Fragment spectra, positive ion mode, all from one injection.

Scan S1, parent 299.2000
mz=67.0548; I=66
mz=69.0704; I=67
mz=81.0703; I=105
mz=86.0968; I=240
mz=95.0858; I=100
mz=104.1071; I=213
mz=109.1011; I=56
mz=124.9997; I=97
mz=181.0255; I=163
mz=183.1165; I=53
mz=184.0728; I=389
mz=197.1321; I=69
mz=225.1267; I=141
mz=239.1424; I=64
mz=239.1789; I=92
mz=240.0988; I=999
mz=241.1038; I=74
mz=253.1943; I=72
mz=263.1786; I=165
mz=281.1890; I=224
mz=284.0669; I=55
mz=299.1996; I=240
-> By mass alone: 109.1011 C8H13+, 104.1071 C5H14NO+, 95.0858 C7H11+, 86.0968 C5H12N+. Commonly read as 104.1071 (choline), though other structures fit. Eluted at 48.5 min.

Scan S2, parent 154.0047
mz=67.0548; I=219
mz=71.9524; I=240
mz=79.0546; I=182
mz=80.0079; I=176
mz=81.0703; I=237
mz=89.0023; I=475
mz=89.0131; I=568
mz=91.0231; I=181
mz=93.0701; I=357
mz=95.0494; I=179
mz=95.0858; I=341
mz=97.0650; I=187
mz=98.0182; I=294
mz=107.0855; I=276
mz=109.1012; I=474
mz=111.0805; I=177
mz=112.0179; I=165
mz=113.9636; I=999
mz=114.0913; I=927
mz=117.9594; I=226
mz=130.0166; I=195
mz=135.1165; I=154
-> Unassigned. Eluted at 48.5 min.

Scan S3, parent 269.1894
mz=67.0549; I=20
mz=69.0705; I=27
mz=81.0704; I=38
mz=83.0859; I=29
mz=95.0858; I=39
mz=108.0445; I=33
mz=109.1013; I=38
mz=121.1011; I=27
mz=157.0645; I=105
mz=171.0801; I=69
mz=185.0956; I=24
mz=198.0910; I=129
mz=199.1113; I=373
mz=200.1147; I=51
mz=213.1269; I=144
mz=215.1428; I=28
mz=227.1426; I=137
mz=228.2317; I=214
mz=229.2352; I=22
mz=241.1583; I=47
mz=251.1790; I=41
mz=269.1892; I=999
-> By mass alone: 109.1013 C8H13+, 95.0858 C7H11+. Eluted at 48.5 min.

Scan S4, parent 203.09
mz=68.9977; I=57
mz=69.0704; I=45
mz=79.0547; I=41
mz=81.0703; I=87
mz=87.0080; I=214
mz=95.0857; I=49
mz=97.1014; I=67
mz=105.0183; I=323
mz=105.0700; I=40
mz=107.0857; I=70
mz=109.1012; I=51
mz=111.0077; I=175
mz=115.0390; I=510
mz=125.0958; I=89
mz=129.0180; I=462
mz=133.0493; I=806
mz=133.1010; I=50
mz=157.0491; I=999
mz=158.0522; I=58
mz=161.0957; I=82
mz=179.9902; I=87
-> By mass alone: 157.0491 C7H9O4+, 133.0493 C5H9O4+, 129.0180 C5H5O4+, 125.0958 C8H13O+, 115.0390 C5H7O3+, 105.0183 C3H5O4+, 97.1014 C7H13+, 87.0080 C3H3O3+. Eluted at 48.7 min.

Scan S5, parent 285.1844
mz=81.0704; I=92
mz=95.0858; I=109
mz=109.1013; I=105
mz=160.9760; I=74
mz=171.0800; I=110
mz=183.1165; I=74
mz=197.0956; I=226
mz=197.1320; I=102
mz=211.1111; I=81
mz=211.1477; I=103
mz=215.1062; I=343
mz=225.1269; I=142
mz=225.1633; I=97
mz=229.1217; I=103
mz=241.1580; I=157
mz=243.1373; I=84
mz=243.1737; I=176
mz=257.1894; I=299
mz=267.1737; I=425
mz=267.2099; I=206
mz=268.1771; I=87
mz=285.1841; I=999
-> By mass alone: 109.1013 C8H13+, 95.0858 C7H11+. Eluted at 48.7 min.

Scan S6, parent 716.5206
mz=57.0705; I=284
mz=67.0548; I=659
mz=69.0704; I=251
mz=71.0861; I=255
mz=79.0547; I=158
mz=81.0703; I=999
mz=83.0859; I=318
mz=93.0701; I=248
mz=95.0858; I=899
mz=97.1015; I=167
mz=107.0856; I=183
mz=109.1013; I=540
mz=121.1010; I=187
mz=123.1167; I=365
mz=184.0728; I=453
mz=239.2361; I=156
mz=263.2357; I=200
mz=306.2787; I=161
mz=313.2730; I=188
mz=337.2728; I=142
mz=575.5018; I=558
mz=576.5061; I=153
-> By mass alone: 123.1167 C9H15+, 109.1013 C8H13+, 107.0856 C8H11+, 97.1015 C7H13+, 95.0858 C7H11+, 93.0701 C7H9+. Eluted at 48.7 min.

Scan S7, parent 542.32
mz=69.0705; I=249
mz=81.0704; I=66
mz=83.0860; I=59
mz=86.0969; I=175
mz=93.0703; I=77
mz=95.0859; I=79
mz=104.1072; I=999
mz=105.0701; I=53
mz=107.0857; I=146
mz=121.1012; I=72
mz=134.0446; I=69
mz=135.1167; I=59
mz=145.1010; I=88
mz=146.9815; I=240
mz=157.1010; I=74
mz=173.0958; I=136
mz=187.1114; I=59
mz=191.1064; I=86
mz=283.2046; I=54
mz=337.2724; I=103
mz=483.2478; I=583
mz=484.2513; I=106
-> By mass alone: 157.1010 C12H13+, 145.1010 C11H13+, 135.1167 C10H15+, 107.0857 C8H11+, 105.0701 C8H9+, 104.1072 C5H14NO+. Commonly read as 104.1072 (choline), though other structures fit. Eluted at 49.2 min.

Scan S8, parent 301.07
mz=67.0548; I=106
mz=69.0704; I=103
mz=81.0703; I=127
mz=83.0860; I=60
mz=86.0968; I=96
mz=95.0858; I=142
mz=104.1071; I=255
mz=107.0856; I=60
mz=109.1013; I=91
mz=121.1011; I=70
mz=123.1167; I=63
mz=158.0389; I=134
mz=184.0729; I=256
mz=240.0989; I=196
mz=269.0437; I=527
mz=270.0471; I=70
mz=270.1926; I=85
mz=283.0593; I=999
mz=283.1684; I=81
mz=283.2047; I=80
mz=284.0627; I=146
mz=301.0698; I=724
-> By mass alone: 107.0856 C8H11+, 104.1071 C5H14NO+, 95.0858 C7H11+. Commonly read as 104.1071 (choline), though other structures fit. Eluted at 49.2 min.

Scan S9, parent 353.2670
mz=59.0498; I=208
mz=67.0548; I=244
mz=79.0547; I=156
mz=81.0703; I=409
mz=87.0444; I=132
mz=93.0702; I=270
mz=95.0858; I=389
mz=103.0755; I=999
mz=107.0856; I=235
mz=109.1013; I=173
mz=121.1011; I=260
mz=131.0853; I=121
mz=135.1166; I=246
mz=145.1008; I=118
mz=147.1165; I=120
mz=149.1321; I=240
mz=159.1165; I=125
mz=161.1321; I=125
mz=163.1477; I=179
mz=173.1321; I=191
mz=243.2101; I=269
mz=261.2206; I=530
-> By mass alone: 163.1477 C12H19+, 161.1321 C12H17+, 149.1321 C11H17+, 147.1165 C11H15+, 145.1008 C11H13+, 135.1166 C10H15+, 131.0853 C10H11+, 109.1013 C8H13+, 107.0856 C8H11+, 103.0755 C5H11O2+, 95.0858 C7H11+, 93.0702 C7H9+. Eluted at 49.3 min.

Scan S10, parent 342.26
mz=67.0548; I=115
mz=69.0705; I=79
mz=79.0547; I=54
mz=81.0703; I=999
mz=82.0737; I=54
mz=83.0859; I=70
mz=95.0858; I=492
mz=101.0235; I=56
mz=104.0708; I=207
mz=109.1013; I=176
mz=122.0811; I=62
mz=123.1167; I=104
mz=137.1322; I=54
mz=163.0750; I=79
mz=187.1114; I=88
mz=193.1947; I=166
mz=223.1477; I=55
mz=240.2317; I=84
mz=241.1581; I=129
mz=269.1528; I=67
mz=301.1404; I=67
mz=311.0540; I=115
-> By mass alone: 137.1322 C10H17+, 123.1167 C9H15+, 122.0811 C4H12NO3+, 109.1013 C8H13+, 104.0708 C4H10NO2+, 101.0235 C4H5O3+, 95.0858 C7H11+. Eluted at 49.3 min.

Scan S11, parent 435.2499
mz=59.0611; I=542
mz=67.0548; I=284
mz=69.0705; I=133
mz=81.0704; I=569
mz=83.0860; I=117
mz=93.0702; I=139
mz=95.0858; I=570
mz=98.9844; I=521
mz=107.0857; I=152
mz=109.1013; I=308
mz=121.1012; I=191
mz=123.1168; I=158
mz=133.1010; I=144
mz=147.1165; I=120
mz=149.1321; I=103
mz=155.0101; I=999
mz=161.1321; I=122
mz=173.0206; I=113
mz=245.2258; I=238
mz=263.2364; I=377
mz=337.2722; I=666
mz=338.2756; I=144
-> By mass alone: 161.1321 C12H17+, 149.1321 C11H17+, 147.1165 C11H15+, 133.1010 C10H13+, 123.1168 C9H15+, 109.1013 C8H13+, 107.0857 C8H11+, 95.0858 C7H11+, 93.0702 C7H9+. Eluted at 49.4 min.

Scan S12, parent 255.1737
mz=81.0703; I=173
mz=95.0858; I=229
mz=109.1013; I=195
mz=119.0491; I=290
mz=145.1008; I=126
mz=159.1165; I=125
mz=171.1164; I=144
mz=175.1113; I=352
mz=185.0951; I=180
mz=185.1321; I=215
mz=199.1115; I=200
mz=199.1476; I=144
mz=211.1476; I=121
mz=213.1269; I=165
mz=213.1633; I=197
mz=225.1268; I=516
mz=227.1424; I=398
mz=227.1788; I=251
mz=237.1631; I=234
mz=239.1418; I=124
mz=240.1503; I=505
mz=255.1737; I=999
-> By mass alone: 171.1164 C13H15+, 159.1165 C12H15+, 145.1008 C11H13+, 109.1013 C8H13+, 95.0858 C7H11+. Eluted at 49.4 min.

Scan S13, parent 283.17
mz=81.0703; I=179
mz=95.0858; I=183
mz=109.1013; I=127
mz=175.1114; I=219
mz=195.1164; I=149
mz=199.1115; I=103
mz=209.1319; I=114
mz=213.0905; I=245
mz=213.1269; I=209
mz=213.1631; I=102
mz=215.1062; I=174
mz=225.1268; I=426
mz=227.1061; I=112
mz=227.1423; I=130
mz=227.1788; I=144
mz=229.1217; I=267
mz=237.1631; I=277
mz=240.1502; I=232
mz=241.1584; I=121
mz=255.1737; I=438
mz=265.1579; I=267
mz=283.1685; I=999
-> By mass alone: 109.1013 C8H13+, 95.0858 C7H11+. Eluted at 49.5 min.

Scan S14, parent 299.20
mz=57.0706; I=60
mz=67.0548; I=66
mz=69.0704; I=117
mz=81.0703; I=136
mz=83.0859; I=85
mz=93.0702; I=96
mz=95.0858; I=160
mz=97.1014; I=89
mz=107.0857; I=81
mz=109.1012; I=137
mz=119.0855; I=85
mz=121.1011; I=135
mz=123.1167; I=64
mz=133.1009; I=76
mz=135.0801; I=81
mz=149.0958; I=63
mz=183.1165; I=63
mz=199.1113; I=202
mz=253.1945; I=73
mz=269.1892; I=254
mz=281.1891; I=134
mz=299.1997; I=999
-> By mass alone: 149.0958 C10H13O+, 135.0801 C9H11O+, 133.1009 C10H13+, 123.1167 C9H15+, 119.0855 C9H11+, 109.1012 C8H13+, 107.0857 C8H11+, 97.1014 C7H13+, 95.0858 C7H11+, 93.0702 C7H9+. Eluted at 49.5 min.

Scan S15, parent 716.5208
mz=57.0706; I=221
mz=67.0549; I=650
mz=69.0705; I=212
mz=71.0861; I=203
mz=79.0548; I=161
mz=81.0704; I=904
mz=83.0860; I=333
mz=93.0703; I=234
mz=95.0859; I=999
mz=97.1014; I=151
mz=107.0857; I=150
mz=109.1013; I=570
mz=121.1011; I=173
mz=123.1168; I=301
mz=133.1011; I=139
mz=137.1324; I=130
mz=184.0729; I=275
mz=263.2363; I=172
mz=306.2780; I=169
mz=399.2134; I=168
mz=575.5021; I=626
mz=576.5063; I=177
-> By mass alone: 137.1324 C10H17+, 133.1011 C10H13+, 123.1168 C9H15+, 109.1013 C8H13+, 107.0857 C8H11+, 97.1014 C7H13+, 95.0859 C7H11+. Eluted at 49.5 min.

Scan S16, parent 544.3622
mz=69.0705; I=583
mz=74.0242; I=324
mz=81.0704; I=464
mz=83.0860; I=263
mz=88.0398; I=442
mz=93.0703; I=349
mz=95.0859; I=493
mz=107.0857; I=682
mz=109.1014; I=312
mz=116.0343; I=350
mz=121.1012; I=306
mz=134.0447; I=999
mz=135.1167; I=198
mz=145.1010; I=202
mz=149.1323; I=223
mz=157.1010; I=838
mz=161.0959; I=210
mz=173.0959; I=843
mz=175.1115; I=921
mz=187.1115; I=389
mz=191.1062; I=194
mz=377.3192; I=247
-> By mass alone: 157.1010 C12H13+, 149.1323 C11H17+, 145.1010 C11H13+, 135.1167 C10H15+, 116.0343 C4H6NO3+, 109.1014 C8H13+, 107.0857 C8H11+. Eluted at 49.9 min.

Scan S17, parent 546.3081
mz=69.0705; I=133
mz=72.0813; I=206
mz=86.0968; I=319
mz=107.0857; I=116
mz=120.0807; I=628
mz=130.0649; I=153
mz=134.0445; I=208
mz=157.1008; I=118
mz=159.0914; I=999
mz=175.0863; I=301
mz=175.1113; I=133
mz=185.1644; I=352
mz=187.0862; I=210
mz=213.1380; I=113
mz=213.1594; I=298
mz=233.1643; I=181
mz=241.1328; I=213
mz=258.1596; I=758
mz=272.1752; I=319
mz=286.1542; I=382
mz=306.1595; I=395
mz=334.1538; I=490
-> By mass alone: 159.0914 C10H11N2+, 157.1008 C12H13+, 130.0649 C9H8N+, 120.0807 C8H10N+, 107.0857 C8H11+. Commonly read as 159.0914 (tryptophan immonium), 130.0649 (indole methylene), 120.0807 (phenylalanine immonium), though other structures fit. Eluted at 50.0 min.

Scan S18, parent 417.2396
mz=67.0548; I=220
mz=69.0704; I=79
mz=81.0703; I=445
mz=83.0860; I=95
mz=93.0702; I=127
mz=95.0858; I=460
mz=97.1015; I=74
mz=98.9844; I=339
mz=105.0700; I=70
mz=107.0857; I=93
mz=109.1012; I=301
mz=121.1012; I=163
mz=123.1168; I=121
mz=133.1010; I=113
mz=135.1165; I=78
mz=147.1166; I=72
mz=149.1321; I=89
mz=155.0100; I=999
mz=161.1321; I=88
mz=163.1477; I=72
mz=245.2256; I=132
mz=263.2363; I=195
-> By mass alone: 163.1477 C12H19+, 161.1321 C12H17+, 149.1321 C11H17+, 147.1166 C11H15+, 135.1165 C10H15+, 133.1010 C10H13+, 123.1168 C9H15+, 109.1012 C8H13+, 107.0857 C8H11+, 105.0700 C8H9+, 97.1015 C7H13+, 95.0858 C7H11+, 93.0702 C7H9+. Eluted at 50.0 min.

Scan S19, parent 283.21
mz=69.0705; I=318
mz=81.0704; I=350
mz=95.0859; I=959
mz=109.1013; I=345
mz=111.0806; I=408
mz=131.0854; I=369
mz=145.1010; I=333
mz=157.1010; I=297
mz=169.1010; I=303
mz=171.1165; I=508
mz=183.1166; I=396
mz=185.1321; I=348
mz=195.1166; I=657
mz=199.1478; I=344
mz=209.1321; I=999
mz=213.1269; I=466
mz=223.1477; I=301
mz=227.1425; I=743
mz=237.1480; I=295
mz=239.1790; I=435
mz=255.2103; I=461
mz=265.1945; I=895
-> By mass alone: 111.0806 C7H11O+, 109.1013 C8H13+, 95.0859 C7H11+. Eluted at 50.0 min.

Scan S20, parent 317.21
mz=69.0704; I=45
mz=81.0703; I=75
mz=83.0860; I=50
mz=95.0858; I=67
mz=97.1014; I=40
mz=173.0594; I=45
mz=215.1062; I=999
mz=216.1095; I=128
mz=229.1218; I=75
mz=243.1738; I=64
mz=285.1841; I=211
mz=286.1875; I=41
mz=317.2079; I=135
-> By mass alone: 95.0858 C7H11+. Eluted at 50.0 min.

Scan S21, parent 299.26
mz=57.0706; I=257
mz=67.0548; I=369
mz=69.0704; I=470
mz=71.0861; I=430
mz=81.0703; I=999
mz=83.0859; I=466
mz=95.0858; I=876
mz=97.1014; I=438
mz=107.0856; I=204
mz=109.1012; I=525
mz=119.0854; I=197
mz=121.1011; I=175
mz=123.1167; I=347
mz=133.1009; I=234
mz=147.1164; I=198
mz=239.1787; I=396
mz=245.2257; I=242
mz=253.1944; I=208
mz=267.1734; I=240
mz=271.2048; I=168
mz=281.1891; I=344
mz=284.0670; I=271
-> By mass alone: 109.1012 C8H13+, 97.1014 C7H13+, 95.0858 C7H11+. Eluted at 50.1 min.

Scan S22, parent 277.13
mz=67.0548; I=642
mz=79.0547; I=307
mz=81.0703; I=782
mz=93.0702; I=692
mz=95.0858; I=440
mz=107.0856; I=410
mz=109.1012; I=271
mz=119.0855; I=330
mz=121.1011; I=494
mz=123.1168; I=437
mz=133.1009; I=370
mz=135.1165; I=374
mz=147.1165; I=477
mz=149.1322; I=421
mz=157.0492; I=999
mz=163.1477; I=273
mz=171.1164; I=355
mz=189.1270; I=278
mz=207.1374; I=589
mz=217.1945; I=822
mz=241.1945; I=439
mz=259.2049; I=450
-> By mass alone: 171.1164 C13H15+, 147.1165 C11H15+, 135.1165 C10H15+, 133.1009 C10H13+, 123.1168 C9H15+, 119.0855 C9H11+, 109.1012 C8H13+, 107.0856 C8H11+, 95.0858 C7H11+, 93.0702 C7H9+. Eluted at 50.1 min.

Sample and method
Sample origin: Aspergillus wentii
Acquired on: Q Exactive
Study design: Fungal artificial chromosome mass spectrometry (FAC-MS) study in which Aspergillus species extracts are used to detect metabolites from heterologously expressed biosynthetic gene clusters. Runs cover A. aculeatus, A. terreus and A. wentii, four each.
Study: FAC-MS A terreus
Tags: FAC-MS
